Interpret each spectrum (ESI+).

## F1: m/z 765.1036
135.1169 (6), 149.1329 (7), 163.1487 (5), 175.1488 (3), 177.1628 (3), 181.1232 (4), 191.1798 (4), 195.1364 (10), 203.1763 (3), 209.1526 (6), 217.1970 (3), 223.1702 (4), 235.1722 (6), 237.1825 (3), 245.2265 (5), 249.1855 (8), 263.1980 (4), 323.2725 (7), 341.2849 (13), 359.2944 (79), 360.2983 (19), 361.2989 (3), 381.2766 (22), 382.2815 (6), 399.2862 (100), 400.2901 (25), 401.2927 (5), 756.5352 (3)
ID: Low-mass fragments fit 163.1487 C12H19+, 149.1329 C11H17+, 135.1169 C10H15+. It comes off at 8.1 min.

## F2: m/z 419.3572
95.0865 (45, C7H11+), 107.0856 (46, C8H11+), 109.1010 (84, C8H13+), 110.0724 (42), 121.1026 (52), 133.0996 (45), 135.1169 (45, C10H15+), 145.1020 (73, C11H13+), 147.1174 (81, C11H15+), 149.1333 (53, C11H17+), 156.0787 (41), 159.1159 (61), 161.1337 (80, C12H17+), 165.1289 (42), 173.1320 (67, C13H17+), 177.0920 (49, C11H13O2+), 187.1486 (56, C14H19+), 199.1478 (53, C15H19+), 201.1645 (89, C15H21+), 213.1650 (71, C16H21+), 227.1812 (57), 241.1956 (49), 253.1930 (46), 255.2105 (65), 271.2067 (40), 281.2306 (42), 365.3224 (61, C27H41+), 383.3290 (100)
ID: The ion is C27H47O3+. Confidence 0.96. It comes off at 7.9 min.
Structure candidates for C27H46O3 [M+H]+, most likely first: cholest-5-ene-3beta,7alpha,26-triol, CC(CO)CCCC(C)C1CCC2C3C(O)C=C4CC(O)CCC4(C)C3CCC12C, p=0.36; 16alpha,27-dihydroxycholesterol, CC(CO)CCCC(C)C1C(O)CC2C3CC=C4CC(O)CCC4(C)C3CCC21C, p=0.19; CC(C)=CCCC(C)C1CCC2C3C(O)CC4CC(O)CCC4(C)C3CC(O)C12C, p=0.04; CC(CO)CCCC(C)C1CC(O)C2C3CC=C4CC(O)CCC4(C)C3CCC12C, p=0.04; CC(O)(CCCCCCO)C1CCC2C3CC=C4CC(O)CCC4(C)C3CCC21C, p=0.04; something else, p=0.33

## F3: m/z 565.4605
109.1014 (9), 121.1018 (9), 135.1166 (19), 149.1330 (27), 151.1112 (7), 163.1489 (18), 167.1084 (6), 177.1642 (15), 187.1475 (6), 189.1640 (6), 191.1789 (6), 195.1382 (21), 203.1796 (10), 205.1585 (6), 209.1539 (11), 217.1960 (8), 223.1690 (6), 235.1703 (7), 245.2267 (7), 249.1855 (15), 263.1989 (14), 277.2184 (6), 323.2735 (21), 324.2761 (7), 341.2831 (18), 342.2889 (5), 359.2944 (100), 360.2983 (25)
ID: Low-mass fragments fit 163.1489 C12H19+, 149.1330 C11H17+, 135.1166 C10H15+, 121.1018 C9H13+, 109.1014 C8H13+. It comes off at 8.1 min.

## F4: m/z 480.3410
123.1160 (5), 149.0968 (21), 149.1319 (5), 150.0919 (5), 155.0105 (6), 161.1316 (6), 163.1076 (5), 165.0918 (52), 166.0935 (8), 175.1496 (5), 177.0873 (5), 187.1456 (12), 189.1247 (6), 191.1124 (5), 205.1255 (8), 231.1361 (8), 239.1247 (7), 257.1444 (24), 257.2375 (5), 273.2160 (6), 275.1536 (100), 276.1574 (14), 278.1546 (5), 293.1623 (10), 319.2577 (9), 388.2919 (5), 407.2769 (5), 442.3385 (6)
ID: Low-mass fragments fit 165.0918 C10H13O2+, 163.1076 C6H15N2O3+, 150.0919 C9H12NO+, 149.0968 C10H13O+. It comes off at 8.1 min.

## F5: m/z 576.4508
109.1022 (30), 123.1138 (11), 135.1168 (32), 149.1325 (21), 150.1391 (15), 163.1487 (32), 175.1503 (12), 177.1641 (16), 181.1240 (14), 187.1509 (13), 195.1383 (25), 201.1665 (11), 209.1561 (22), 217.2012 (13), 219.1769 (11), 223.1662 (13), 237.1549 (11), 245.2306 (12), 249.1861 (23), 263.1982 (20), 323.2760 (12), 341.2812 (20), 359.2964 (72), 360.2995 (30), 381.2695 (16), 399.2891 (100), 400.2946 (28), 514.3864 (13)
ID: Low-mass fragments fit 163.1487 C12H19+, 149.1325 C11H17+, 135.1168 C10H15+, 109.1022 C8H13+. It comes off at 8.1 min.

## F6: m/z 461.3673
86.1003 (8), 104.1108 (9), 109.0995 (12), 110.0937 (8), 129.0700 (10, C10H9+), 133.1044 (10), 137.0968 (8, C9H13O+), 137.1330 (9, C10H17+), 145.1034 (8), 147.1187 (10), 149.0965 (12, C10H13O+), 151.0763 (13, C9H11O2+), 161.0944 (8), 161.1343 (8), 165.0498 (8), 165.0911 (100, C10H13O2+), 167.0667 (10), 173.0929 (7), 189.1339 (8), 191.1075 (10, C12H15O2+), 203.1049 (10), 205.1211 (19), 217.1260 (14), 217.2095 (8), 219.1372 (7), 425.3584 (8), 431.2451 (8), 458.3299 (10)
ID: Likely formula C29H48O4 ([M+H]+, ion C29H49O4+). Likely class: Prenol lipids. Confidence 0.80. It comes off at 7.6 min.
Structure candidates for C29H48O4 [M+H]+, most likely first: 13'-carboxy-alpha-tocopherol, Cc1c(C)c2c(c(C)c1O)CCC(C)(CCCC(C)CCCC(C)CCCC(C)C(=O)O)O2, p=0.39; something else, p=0.61

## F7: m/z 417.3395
109.0655 (7, C7H9O+), 109.1018 (8, C8H13+), 111.1189 (5), 123.1167 (5, C9H15+), 135.1176 (6, C10H15+), 137.0598 (100, C8H9O2+), 138.0610 (13), 149.1369 (8), 151.0749 (6, C9H11O2+), 160.1184 (4), 163.0739 (21), 168.1040 (4), 171.1124 (4), 177.0910 (79, C11H13O2+), 178.0950 (12), 187.1449 (5), 189.0882 (4), 191.1060 (43), 207.0870 (4), 215.1817 (4), 231.1462 (5), 255.2149 (13), 256.2041 (4), 257.7295 (4), 259.1198 (4), 260.1741 (5), 273.2239 (5), 369.2062 (5)
ID: Likely formula C27H44O3 ([M+H]+, ion C27H45O3+). Confidence 0.77. It comes off at 7.6 min.

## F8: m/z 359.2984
91.0576 (14), 93.0714 (29), 95.0859 (13, C7H11+), 105.0714 (15), 107.0869 (58), 109.1014 (48, C8H13+), 119.0872 (20), 121.1009 (38, C9H13+), 133.1007 (20, C10H13+), 135.1162 (100, C10H15+), 145.1019 (19, C11H13+), 147.1170 (25, C11H15+), 149.0994 (21), 149.1330 (77, C11H17+), 159.1155 (13), 161.1330 (35, C12H17+), 163.1100 (18), 163.1437 (16), 177.1258 (16), 181.1217 (21), 187.1494 (15, C14H19+), 189.1643 (30, C14H21+), 195.1374 (39, C12H19O2+), 203.1762 (23), 227.1752 (13), 249.1834 (22), 263.2006 (17, C17H27O2+), 359.2974 (18, precursor)
ID: [M+H-H2O]+ of C24H40O3; a weak lead is Lithocholic acid, CC(CCC(=O)O)C1CCC2C3CCC4CC(O)CCC4(C)C3CCC12C or something close to it. A better scan would help confirm this. Confidence 0.51. It comes off at 7.8 min.
Structure candidates for C24H40O3 [M+H-H2O]+, most likely first: Lithocholic acid, CC(CCC(=O)O)C1CCC2C3CCC4CC(O)CCC4(C)C3CCC12C, p=0.43; CC(CCC(=O)O)C1CCC2C3CCC4CCCC(O)C4(C)C3CCC12C, p=0.04; CC(CCC1CCC2C3CCC4CC(O)CCC4(C)C3CCC12C)C(=O)O, p=0.03; something else, p=0.50

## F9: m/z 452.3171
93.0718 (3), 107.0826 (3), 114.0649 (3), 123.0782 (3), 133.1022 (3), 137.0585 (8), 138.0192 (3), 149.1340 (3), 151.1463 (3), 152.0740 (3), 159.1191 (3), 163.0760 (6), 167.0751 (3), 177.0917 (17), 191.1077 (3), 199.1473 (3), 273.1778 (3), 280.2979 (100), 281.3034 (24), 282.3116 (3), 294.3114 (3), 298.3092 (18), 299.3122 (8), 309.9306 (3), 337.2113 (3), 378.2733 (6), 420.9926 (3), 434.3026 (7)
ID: Tentative composition C22H47NO6P+. It comes off at 7.9 min.

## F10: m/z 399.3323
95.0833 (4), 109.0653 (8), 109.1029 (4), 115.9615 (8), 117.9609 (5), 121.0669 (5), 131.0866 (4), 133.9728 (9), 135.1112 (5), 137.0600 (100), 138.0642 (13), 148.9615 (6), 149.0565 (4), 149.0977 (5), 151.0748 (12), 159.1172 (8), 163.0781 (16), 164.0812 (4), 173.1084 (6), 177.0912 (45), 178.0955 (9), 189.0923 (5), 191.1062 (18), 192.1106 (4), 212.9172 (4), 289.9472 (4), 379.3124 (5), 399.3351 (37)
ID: Low-mass fragments fit 159.1172 C12H15+, 109.0653 C7H9O+. It comes off at 7.6 min.

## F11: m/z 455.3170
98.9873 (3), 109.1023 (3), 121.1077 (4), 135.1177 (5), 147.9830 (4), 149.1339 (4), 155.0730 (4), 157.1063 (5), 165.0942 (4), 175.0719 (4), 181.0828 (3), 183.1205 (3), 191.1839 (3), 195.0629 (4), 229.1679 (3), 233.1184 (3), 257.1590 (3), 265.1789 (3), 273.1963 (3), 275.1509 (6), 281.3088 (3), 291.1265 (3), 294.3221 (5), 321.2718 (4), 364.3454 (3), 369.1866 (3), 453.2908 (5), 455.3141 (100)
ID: Tentative composition C29H43O4+. A better scan would help confirm this. It comes off at 8.1 min.

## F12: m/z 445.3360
105.0726 (2), 119.0876 (2), 123.0801 (6, C8H11O+), 135.0833 (4), 135.1171 (3), 145.1029 (2), 149.0984 (9), 150.1031 (3), 151.0760 (100, C9H11O2+), 152.0808 (11), 163.0755 (2), 165.0922 (4, C10H13O2+), 173.0973 (3), 173.1305 (4), 175.1153 (4), 177.0884 (12), 181.0942 (2), 189.1278 (3), 191.1075 (35, C12H15O2+), 192.1084 (3), 193.0849 (2), 203.1069 (3), 205.1237 (6, C13H17O2+), 217.1185 (3), 227.1764 (2), 231.1381 (3), 267.1122 (2), 337.2007 (2)
ID: Likely formula C28H44O4 ([M+H]+, ion C28H45O4+). Confidence 0.85. It comes off at 7.7 min.

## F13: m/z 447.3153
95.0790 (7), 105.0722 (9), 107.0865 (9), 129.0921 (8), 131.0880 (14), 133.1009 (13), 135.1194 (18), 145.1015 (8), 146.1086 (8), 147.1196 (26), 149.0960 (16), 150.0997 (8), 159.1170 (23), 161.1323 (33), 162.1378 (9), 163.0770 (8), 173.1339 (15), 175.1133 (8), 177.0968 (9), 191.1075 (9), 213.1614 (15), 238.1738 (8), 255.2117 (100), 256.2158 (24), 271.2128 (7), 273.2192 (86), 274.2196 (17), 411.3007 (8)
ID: The ion is C27H43O5+. A better scan would help confirm this. It comes off at 7.9 min.

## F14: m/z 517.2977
107.0843 (11), 154.9402 (8), 158.9779 (7), 176.9937 (76, C3H7NaO5P+), 177.1614 (7), 185.0068 (6), 194.9709 (6), 195.0035 (82, C3H9NaO6P+), 203.1486 (9), 207.1783 (8), 219.1585 (7, C11H23O4+), 236.1585 (8), 251.0306 (100, C6H13NaO7P+), 251.9897 (6), 253.0367 (7), 277.1021 (6), 299.1533 (7), 365.3076 (6, C23H41O3+), 375.2681 (7, C20H40O4P+), 383.2879 (8), 425.2430 (22, C21H39NaO5P+), 426.2450 (8), 443.2456 (8), 455.2766 (6, C21H44O8P+), 499.3174 (6), 500.3337 (6), 515.3360 (18), 517.2905 (89, precursor)
ID: Tentative composition C24H47NaO8P+. A better scan would help confirm this. Confidence 0.73. It comes off at 7.9 min.

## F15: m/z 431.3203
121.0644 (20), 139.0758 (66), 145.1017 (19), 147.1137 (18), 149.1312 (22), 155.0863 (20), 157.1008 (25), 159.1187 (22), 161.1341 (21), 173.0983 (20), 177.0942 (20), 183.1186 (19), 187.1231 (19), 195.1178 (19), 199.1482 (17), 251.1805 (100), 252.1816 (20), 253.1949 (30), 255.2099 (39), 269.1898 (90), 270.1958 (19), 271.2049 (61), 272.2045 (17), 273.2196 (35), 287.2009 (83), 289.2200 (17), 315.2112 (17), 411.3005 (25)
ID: The ion is C27H43O4+. A better scan would help confirm this. It comes off at 8.0 min.

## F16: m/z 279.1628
121.0290 (12, C7H5O2+), 130.0696 (3), 149.0233 (100, C8H5O3+), 150.0303 (8), 187.0234 (2), 210.0630 (2), 219.0589 (4), 239.1299 (8), 257.1435 (10), 258.1401 (3), 275.1541 (49), 276.1601 (6)
ID: Likely formula C16H22O4 ([M+H]+, ion C16H23O4+). Confidence 0.84. It comes off at 8.0 min.
Structure candidates for C16H22O4 [M+H]+, most likely first: Octyl hydrogen phthalate, CCCCCCCCOC(=O)c1ccccc1C(=O)O, p=0.08; Dibutyl phthalate, CCCCOC(=O)c1ccccc1C(=O)OCCCC, p=0.06; something else, p=0.86

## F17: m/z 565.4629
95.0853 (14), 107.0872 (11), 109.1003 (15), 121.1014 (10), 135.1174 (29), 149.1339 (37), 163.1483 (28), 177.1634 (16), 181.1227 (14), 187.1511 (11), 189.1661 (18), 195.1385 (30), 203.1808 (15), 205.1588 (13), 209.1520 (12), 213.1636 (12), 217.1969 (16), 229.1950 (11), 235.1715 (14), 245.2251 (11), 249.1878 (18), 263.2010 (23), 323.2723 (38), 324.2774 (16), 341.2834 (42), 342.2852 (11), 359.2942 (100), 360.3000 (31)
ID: Low-mass fragments fit 163.1483 C12H19+, 135.1174 C10H15+, 121.1014 C9H13+, 95.0853 C7H11+. It comes off at 7.8 min.

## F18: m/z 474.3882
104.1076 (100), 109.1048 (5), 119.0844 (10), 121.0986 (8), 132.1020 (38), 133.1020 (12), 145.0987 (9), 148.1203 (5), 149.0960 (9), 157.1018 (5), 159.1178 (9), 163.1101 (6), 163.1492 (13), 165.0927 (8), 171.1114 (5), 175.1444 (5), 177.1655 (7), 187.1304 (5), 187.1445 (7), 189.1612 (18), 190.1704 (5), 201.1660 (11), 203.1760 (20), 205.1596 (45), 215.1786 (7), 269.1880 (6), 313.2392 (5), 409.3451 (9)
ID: Low-mass fragments fit 163.1492 C12H19+, 159.1178 C12H15+, 157.1018 C12H13+, 133.1020 C10H13+, 104.1076 C5H14NO+. It comes off at 7.7 min.

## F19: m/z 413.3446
95.0879 (11), 117.0722 (7), 123.0779 (5), 135.0805 (7, C9H11O+), 147.1165 (8, C11H15+), 149.0952 (41), 151.0756 (100, C9H11O2+), 152.0768 (17), 161.1285 (5), 165.0691 (6), 165.0947 (7), 175.1114 (6, C12H15O+), 177.0924 (7, C11H13O2+), 191.1062 (39, C12H15O2+), 191.1530 (5), 192.1061 (10), 205.1248 (27), 206.1263 (6), 231.1073 (5), 231.1413 (7), 251.2298 (5), 255.1261 (6), 255.2099 (6), 268.3010 (5), 273.2227 (5, C19H29O+), 275.1507 (6), 301.2133 (5), 411.3224 (6)
ID: Tentative composition C28H45O2+. Confidence 0.57. It comes off at 8.1 min.
Structure candidates for C28H44O2 [M+H]+, most likely first: CC(C)=CCCC(C)CCCC(C)=CCCC1(C)CCc2cc(O)c(C)c(C)c2O1, p=0.21; something else, p=0.79

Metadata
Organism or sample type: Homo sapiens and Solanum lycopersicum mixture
Mass spectrometer: maXis
Preparation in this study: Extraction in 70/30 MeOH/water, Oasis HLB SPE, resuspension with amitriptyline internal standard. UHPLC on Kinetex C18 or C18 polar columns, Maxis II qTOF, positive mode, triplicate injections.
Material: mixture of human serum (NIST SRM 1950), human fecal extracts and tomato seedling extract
Serum percent: 0
Extract: 70/30 methanol/water, SPE Oasis HLB
Data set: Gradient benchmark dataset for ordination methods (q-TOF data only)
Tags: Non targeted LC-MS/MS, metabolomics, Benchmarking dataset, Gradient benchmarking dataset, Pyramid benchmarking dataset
